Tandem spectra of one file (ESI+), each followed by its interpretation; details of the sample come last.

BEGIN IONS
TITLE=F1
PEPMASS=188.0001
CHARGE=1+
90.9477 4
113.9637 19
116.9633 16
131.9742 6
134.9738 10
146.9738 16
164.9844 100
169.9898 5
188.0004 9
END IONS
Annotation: Reads as inorganic or metal-containing ion. Confidence 0.80. Observed at 2.1 min.

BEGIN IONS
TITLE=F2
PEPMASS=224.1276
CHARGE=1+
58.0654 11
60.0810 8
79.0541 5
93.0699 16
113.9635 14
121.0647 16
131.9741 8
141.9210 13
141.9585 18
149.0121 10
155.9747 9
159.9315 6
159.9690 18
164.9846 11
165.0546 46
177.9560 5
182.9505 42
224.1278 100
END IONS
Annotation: Tentative composition C12H18NO3+. This scan alone may not settle the call. Observed at 2.1 min.

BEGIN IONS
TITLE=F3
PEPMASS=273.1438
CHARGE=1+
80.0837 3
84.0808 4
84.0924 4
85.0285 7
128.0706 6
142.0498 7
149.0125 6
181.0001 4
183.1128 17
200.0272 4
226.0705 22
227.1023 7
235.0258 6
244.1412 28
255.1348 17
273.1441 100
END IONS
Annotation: Ion C12H21N2O5+, likely [M+H]+ of C12H20N2O5; structure open. This scan alone may not settle the call. Confidence 0.75. Observed at 2.1 min.
Fragment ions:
- 273.1441: C12H21N2O5+ precursor
- 255.1348: C12H19N2O4+ (loss of H2O)
- 227.1023: C10H15N2O4+ (loss of C2H6O)
- 183.1128: C9H15N2O2+ (loss of C3H6O3)
- 142.0498: C6H8NO3+
- 128.0706: C6H10NO2+
- 85.0285: C4H5O2+
- 84.0808: C5H10N+

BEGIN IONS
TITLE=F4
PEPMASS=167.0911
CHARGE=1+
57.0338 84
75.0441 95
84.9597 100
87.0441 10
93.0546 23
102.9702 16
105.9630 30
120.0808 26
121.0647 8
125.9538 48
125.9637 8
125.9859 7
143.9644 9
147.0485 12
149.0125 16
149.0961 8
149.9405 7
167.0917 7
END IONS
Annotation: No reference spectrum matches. No confident formula. Fragments with one fitting formula: 93.0546 C3H9O3+, 75.0441 C3H7O2+. Observed at 2.1 min.

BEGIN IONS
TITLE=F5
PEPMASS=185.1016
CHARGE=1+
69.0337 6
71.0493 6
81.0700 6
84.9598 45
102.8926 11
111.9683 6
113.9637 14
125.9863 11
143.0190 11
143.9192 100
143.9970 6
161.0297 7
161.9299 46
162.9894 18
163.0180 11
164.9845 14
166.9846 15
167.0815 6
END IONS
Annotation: Tentative composition C6H17O6+. This ion alone may not settle the call. Some main peaks are unassigned, so the spectrum may be mixed. Observed at 2.0 min.

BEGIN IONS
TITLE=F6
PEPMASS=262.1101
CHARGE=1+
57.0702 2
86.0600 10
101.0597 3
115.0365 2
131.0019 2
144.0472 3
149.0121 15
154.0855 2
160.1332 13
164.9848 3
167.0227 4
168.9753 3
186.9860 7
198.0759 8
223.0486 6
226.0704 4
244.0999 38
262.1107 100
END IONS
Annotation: Tentative composition C11H20NO4S+. This scan alone may not settle the call. Confidence 0.90. Observed at 2.0 min.
Fragment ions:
- 262.1107: C11H20NO4S+ precursor
- 244.0999: C11H18NO3S+ (loss of H2O)
- 198.0759: C9H12NO4+ (loss of C2H8S)
- 160.1332: C8H18NO2+
- 154.0855: C8H12NO2+
- 144.0472: C6H10NOS+
- 101.0597: C5H9O2+
- 86.0600: C4H8NO+
- 57.0702: C4H9+

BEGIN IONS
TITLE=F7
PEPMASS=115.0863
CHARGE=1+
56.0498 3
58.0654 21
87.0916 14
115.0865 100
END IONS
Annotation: Tentatively 1,3-Dimethyl-2-imidazolidinone, CN1CCN(C)C1=O (C5H10N2O, [M+H]+). Confidence 0.68. Observed at 2.1 min.
Fragment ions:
- 115.0865: C5H11N2O+ precursor
- 87.0916: C4H11N2+ (loss of CO)
- 58.0654: C3H8N+ (loss of C2H3NO)
- 56.0498: C3H6N+ (loss of C2H5NO)
Candidates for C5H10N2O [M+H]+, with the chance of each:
- 1,3-Dimethyl-2-imidazolidinone, CN1CCN(C)C1=O, p=0.68
- 1-methylpiperazin-2-one, CN1CCNCC1=O, p=0.07
- something else, p=0.25

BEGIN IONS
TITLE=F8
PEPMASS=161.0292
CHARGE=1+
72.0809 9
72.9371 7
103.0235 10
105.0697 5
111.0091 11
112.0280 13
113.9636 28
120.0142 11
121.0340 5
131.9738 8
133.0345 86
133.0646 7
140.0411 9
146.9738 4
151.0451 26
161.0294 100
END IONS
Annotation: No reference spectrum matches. No confident formula. Precursor loses CO to 133.0345. Observed at 2.1 min.

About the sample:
Organism or sample type: Ceratotherium simum
Acquired on: Q Exactive
Material: feces
Extract: 50% methanol
Method: LC-MS/MS, Q Exactive, DDA
Data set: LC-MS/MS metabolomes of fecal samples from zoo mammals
Keywords: Feces
